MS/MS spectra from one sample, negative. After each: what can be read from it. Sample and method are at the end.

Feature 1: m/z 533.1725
1) 191.056;100 <C7H11O6->
2) 85.030;9 <C4H5O2->
Tentative composition C19H33O17-. Energy setting: 27.5.

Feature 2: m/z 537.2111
1) 537.210;100 <C24H38ClO11- (precursor)>
2) 71.014;34 <C3H3O2->
3) 59.014;33 <C2H3O2->
4) 89.025;26 <C3H5O3->
5) 101.025;22 <C4H5O3->
6) 375.069;17
7) 149.045;17 <C5H9O5->
8) 201.017;9 <C5H10ClO6->
9) 131.034;9 <C5H7O4->
10) 528.314;8
C24H38ClO11-; most likely C24H38O11 as [M+Cl]-. No structure assigned. Energy setting: 27.5.
Structure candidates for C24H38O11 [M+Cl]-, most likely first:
- CC(=O)C=CC1=C(C)CC(OC2OC(COC3OCC(O)(CO)C3O)C(O)C(O)C2O)CC1(C)C 0.38
- 3-Oxo-alpha-ionol 9-[apiosyl-(1->6)-glucoside], CC1=CC(=O)CC(C)(C)C1C=CC(C)OC1OC(COC2OCC(O)(CO)C2O)C(O)C(O)C1O 0.07
- none of these 0.55

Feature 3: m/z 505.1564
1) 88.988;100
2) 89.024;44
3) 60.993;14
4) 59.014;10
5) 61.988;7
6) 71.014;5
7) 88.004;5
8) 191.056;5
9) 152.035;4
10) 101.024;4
Fragments with one fitting formula: 89.024 C3H5O3-, 71.014 C3H3O2-, 59.014 C2H3O2-. Energy setting: 27.5.

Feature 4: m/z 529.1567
1) 529.156;100 <C23H29O14- (precursor)>
2) 93.035;77 <C6H5O->
3) 134.037;71 <C8H6O2-•>
4) 193.051;51 <C10H9O4->
5) 173.046;36 <C7H9O5->
6) 367.103;28
7) 87.009;19 <C3H3O3->
8) 111.045;11 <C6H7O2->
9) 96.960;10
10) 67.019;9 <C4H3O->
[M-H]- of C23H30O14; a weak lead is COc1cc(C=CC(=O)OC2CC(O)(C(=O)O)CC(O)C2O)ccc1OC1OC(CO)C(O)C(O)C1O or something close to it. Energy setting: 27.5.
Structure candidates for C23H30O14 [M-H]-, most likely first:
- COc1cc(C=CC(=O)OC2CC(O)(C(=O)O)CC(O)C2O)ccc1OC1OC(CO)C(O)C(O)C1O 0.19
- none of these 0.81

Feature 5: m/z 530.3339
1) 61.988;100
2) 341.306;14
3) 125.025;6 <C6H5O3->
4) 99.045;4
Tentative composition C27H48NO9-. Energy setting: 27.5.

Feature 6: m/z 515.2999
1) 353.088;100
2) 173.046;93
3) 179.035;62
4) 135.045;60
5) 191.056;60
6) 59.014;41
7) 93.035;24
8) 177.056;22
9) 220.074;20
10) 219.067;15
Fragments with one fitting formula: 173.046 C7H9O5-, 93.035 C6H5O-, 59.014 C2H3O2-. Energy setting: 27.5.

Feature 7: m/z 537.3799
1) 59.014;100 <C2H3O2->
2) 162.069;29 <C10H10O2-•>
3) 177.092;29 <C11H13O2->
4) 477.358;10 <C29H49O5- (loss of C2H4O2)>
5) 455.317;6 <C29H43O4- (loss of C2H10O3)>
6) 61.988;5
Tentative composition C31H53O7-. Energy setting: 27.5.

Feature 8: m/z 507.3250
1) 471.348;100 <C30H47O4- (loss of HCl)>
2) 472.350;6
3) 70.972;4
[M+Cl]- of C30H48O4; best candidate, uncertain: Maslinic acid, CC1(C)CCC2(C(=O)O)CCC3(C)C(=CCC4C5(C)CC(O)C(O)C(C)(C)C5CCC43C)C2C1. Energy setting: 27.5.
Structure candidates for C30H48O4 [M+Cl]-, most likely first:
- Maslinic acid, CC1(C)CCC2(C(=O)O)CCC3(C)C(=CCC4C5(C)CC(O)C(O)C(C)(C)C5CCC43C)C2C1 0.61
- Hederagenin, CC1(C)CCC2(C(=O)O)CCC3(C)C(=CCC4C5(C)CCC(O)C(C)(CO)C5CCC43C)C2C1 0.07
- Corosolic acid, CC1CCC2(C(=O)O)CCC3(C)C(=CCC4C5(C)CC(O)C(O)C(C)(C)C5CCC43C)C2C1C 0.06
- none of these 0.26

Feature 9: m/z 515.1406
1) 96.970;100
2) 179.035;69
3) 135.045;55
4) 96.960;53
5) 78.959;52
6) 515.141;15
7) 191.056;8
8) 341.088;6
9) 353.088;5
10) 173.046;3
Tentative composition C22H27O14-. This spectrum alone may not be enough to confirm it. Much of the strong signal is not assigned to this ion. Energy setting: 27.5.

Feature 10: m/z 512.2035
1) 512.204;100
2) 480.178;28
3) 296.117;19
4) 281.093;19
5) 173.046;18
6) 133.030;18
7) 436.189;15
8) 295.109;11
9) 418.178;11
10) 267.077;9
Losses from the precursor: CH4O to 480.178. Fragments with one fitting formula: 173.046 C7H9O5-. Energy setting: 27.5.

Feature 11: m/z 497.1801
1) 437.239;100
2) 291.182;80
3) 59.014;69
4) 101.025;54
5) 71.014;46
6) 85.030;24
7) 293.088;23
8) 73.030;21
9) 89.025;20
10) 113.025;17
Fragments with one fitting formula: 113.025 C5H5O3-, 101.025 C4H5O3-, 89.025 C3H5O3-, 85.030 C4H5O2-, 73.030 C3H5O2-, 71.014 C3H3O2-, 59.014 C2H3O2-. Energy setting: 27.5.

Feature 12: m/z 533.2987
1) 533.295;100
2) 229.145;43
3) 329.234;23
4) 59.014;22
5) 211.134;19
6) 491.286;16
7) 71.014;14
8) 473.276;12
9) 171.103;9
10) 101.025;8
Fragments with one fitting formula: 171.103 C9H15O3-, 101.025 C4H5O3-, 71.014 C3H3O2-, 59.014 C2H3O2-. Energy setting: 27.5.

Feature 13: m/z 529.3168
1) 59.014;100 <C2H3O2->
2) 469.334;11
3) 487.344;6
4) 61.989;4
5) 457.334;4
6) 87.009;4
C31H45O7-; most likely C31H46O7 as [M-H]-. No structure assigned. Energy setting: 27.5.

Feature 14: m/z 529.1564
1) 193.051;100 <C10H9O4->
2) 134.038;47 <C8H6O2-•>
3) 149.061;18 <C9H9O2->
4) 178.027;17 <C9H6O4-•>
5) 529.159;10 <C23H29O14- (precursor)>
6) 355.104;10 <C16H19O9->
7) 96.960;9
8) 96.970;8
9) 173.046;8 <C7H9O5->
10) 93.035;6 <C6H5O->
[M-H]- of C23H30O14; a weak lead is COc1cc(C=CC(=O)OC2CC(O)(C(=O)O)CC(O)C2O)ccc1OC1OC(CO)C(O)C(O)C1O or something close to it. Energy setting: 27.5.
Structure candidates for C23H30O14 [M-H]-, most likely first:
- COc1cc(C=CC(=O)OC2CC(O)(C(=O)O)CC(O)C2O)ccc1OC1OC(CO)C(O)C(O)C1O 0.19
- COc1cc(C=CC(=O)OC2C(O)CC(O)(C(=O)O)CC2O)ccc1OC1OC(CO)C(O)C(O)C1O (in silico) 0.03
- none of these 0.78

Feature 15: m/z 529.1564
1) 93.035;100 <C6H5O->
2) 173.046;70 <C7H9O5->
3) 529.156;62 <C23H29O14- (precursor)>
4) 87.009;19 <C3H3O3->
5) 191.056;19 <C7H11O6->
6) 134.038;16 <C8H6O2-•>
7) 111.045;15 <C6H7O2->
8) 193.051;15 <C10H9O4->
9) 67.019;15 <C4H3O->
10) 96.960;14
[M-H]- of C23H30O14; a weak lead is COc1cc(C=CC(=O)OC2CC(O)(C(=O)O)CC(O)C2O)ccc1OC1OC(CO)C(O)C(O)C1O or something close to it. Energy setting: 27.5.
Structure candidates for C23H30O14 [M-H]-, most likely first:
- COc1cc(C=CC(=O)OC2CC(O)(C(=O)O)CC(O)C2O)ccc1OC1OC(CO)C(O)C(O)C1O 0.19
- none of these 0.81

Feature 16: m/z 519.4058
1) 59.014;100 <C2H3O2->
Tentative composition C32H55O5-. Energy setting: 27.5.

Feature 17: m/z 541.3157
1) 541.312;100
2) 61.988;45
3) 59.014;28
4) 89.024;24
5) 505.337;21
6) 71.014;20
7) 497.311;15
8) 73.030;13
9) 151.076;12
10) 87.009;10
Fragments with one fitting formula: 89.024 C3H5O3-, 87.009 C3H3O3-, 73.030 C3H5O2-, 71.014 C3H3O2-, 59.014 C2H3O2-. Energy setting: 27.5.

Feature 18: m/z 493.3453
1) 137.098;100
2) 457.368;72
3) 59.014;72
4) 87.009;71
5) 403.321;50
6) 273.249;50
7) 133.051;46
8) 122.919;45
Tentative composition C30H50ClO3-. Energy setting: 27.5.

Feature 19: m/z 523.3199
1) 487.344;100 <C30H47O5- (loss of HCl)>
2) 488.346;8
3) 59.014;5 <C2H3O2->
4) 61.988;3
[M+Cl]- of C30H48O5; best candidate, uncertain: Asiatic Acid, CC1CCC2(C(=O)O)CCC3(C)C(=CCC4C5(C)CC(O)C(O)C(C)(CO)C5CCC43C)C2C1C. Energy setting: 27.5.
Structure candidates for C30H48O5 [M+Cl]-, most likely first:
- Asiatic Acid, CC1CCC2(C(=O)O)CCC3(C)C(=CCC4C5(C)CC(O)C(O)C(C)(CO)C5CCC43C)C2C1C 0.52
- euscaphic acid, CC1CCC2(C(=O)O)CCC3(C)C(=CCC4C5(C)CC(O)C(O)C(C)(C)C5CCC43C)C2C1(C)O 0.17
- uncaric acid, CC1CCC2(C(=O)O)CCC3(C)C(=CCC4C5(C)CCC(O)C(C)(C)C5C(O)CC43C)C2C1(C)O 0.08
- bayogenin, CC1(C)CCC2(C(=O)O)CCC3(C)C(=CCC4C5(C)CC(O)C(O)C(C)(CO)C5CCC43C)C2C1 0.04
- none of these 0.19

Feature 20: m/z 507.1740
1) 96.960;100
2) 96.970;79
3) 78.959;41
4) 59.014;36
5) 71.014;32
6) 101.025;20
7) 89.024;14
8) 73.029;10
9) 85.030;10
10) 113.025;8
Formula candidates: C22H37O7P2S- (score 0.53, explains 86%). The first would be C22H38O7P2S as [M-H]-. Assuming C22H37O7P2S-: fragment formulas: 113.025 C5H5O3-, 101.025 C4H5O3-, 96.970 H2O4P-, 96.960 HO4S-, 89.024 C3H5O3-, 85.030 C4H5O2-, 78.959 O3P-, 73.029 C3H5O2-, 71.014 C3H3O2-, 59.014 C2H3O2-. Energy setting: 27.5.

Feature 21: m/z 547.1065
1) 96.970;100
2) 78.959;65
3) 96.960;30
Reads as inorganic or metal-containing ion. Energy setting: 27.5.

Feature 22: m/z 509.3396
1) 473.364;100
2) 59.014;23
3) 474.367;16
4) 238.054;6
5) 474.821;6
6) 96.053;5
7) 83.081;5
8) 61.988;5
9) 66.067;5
Losses from the precursor: HCl to 473.364. Fragments with one fitting formula: 59.014 C2H3O2-. Energy setting: 27.5.

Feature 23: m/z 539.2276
1) 59.014;100 <C2H3O2->
2) 71.014;75 <C3H3O2->
3) 101.025;50 <C4H5O3->
4) 116.929;37
5) 61.988;32
6) 89.025;30 <C3H5O3->
7) 173.045;27 <C7H9O5->
8) 85.030;27 <C4H5O2->
9) 113.025;24 <C5H5O3->
10) 73.030;23 <C3H5O2->
Tentative composition C24H40ClO11-. Energy setting: 27.5.

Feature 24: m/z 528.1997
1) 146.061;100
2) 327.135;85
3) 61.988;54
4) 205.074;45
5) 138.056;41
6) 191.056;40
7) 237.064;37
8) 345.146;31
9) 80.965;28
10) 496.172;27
Fragments with one fitting formula: 138.056 C7H8NO2-. Energy setting: 27.5.

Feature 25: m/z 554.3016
1) 279.233;100 <C18H31O2->
2) 504.310;71
3) 472.351;32
4) 78.959;24
5) 224.069;9
6) 61.988;7
7) 471.348;7
8) 280.236;4
9) 168.043;3
10) 454.339;3
Tentatively the lipid LPC 18:2 (C26H50NO7P, [M+Cl]-). Energy setting: 27.5.

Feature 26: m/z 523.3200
1) 469.332;100 <C30H45O4- (loss of H3ClO)>
2) 461.364;62
3) 487.346;37
4) 470.336;9
5) 423.326;7
6) 462.365;4
7) 239.165;3
8) 59.014;3
9) 71.050;3
10) 488.352;3
Likely euscaphic acid, CC1CCC2(C(=O)O)CCC3(C)C(=CCC4C5(C)CC(O)C(O)C(C)(C)C5CCC43C)C2C1(C)O (C30H48O5, [M+Cl]-). Energy setting: 27.5.
Structure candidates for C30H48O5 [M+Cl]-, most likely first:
- euscaphic acid, CC1CCC2(C(=O)O)CCC3(C)C(=CCC4C5(C)CC(O)C(O)C(C)(C)C5CCC43C)C2C1(C)O 0.71
- none of these 0.29

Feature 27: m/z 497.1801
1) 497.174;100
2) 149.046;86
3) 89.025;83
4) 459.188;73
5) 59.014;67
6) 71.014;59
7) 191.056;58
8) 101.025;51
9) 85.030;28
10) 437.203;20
Fragments with one fitting formula: 149.046 C5H9O5-, 101.025 C4H5O3-, 89.025 C3H5O3-, 85.030 C4H5O2-, 71.014 C3H3O2-, 59.014 C2H3O2-. Energy setting: 27.5.

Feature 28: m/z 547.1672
1) 325.093;100 <C15H17O8->
2) 191.071;79 <C11H11O3->
3) 176.048;63 <C10H8O3-•>
4) 235.061;55 <C12H11O5->
5) 59.014;45 <C2H3O2->
6) 134.037;8
7) 397.113;8
8) 149.061;7 <C9H9O2->
9) 281.103;6
10) 111.009;6 <C5H3O3->
C23H31O15-; most likely C23H32O15 as [M-H]-. No structure assigned. Energy setting: 27.5.

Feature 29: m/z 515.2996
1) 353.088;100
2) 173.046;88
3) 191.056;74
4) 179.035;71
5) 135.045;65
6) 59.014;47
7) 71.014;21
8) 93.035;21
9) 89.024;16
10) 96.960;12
Fragments with one fitting formula: 173.046 C7H9O5-, 93.035 C6H5O-, 89.024 C3H5O3-, 71.014 C3H3O2-, 59.014 C2H3O2-. Energy setting: 27.5.

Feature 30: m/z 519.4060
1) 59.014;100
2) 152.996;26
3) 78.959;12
Fragments with one fitting formula: 59.014 C2H3O2-. Formula candidates: C32H55O5- (score 0.42, explains 36%). Energy setting: 27.5.

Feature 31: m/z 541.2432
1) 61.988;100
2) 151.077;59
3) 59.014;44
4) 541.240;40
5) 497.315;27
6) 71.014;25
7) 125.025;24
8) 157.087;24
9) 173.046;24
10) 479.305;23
Fragments with one fitting formula: 173.046 C7H9O5-, 157.087 C8H13O3-, 151.077 C9H11O2-, 125.025 C6H5O3-, 71.014 C3H3O2-, 59.014 C2H3O2-. Energy setting: 27.5.

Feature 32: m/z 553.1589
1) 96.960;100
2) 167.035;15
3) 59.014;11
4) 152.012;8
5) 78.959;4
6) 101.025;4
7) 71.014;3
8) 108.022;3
Fragments with one fitting formula: 167.035 C8H7O4-, 59.014 C2H3O2-. Formula candidates: C27H29N4O5S2- (score 0.19, explains 89%). Energy setting: 27.5.

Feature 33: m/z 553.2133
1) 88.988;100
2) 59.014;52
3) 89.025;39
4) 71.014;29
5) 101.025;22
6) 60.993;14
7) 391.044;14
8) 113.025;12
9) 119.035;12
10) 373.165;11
Fragments with one fitting formula: 119.035 C4H7O4-, 113.025 C5H5O3-, 101.025 C4H5O3-, 89.025 C3H5O3-, 71.014 C3H3O2-, 59.014 C2H3O2-. Energy setting: 27.5.

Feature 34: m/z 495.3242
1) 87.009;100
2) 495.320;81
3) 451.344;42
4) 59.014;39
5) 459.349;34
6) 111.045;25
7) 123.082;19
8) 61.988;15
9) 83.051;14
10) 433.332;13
Losses from the precursor: HCl to 459.349. Fragments with one fitting formula: 123.082 C8H11O-, 111.045 C6H7O2-, 87.009 C3H3O3-, 83.051 C5H7O-, 59.014 C2H3O2-. Energy setting: 27.5.

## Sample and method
Study organism: Ilex latifolia
Instrument: Q Exactive
Data set: Reference metabolome of Ilex latifolia, several tissues, redundant spectra removed
